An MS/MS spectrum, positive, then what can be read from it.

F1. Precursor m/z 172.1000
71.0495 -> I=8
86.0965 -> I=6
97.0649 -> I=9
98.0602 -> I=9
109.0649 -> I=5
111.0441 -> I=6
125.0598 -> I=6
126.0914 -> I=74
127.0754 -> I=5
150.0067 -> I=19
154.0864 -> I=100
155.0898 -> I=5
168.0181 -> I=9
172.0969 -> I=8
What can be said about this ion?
Unknown. Observed at 59 s.

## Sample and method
Source: Homo sapiens
MS platform: Q Exactive
Preparation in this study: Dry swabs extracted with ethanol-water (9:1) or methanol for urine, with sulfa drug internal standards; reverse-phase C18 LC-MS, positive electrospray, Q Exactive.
Clinical group: healthy
Extract: methanol
Method: C18 positive ESI, Q Exactive
Material: urine
Dataset: Amerindians UrbanizationGradient
Accession: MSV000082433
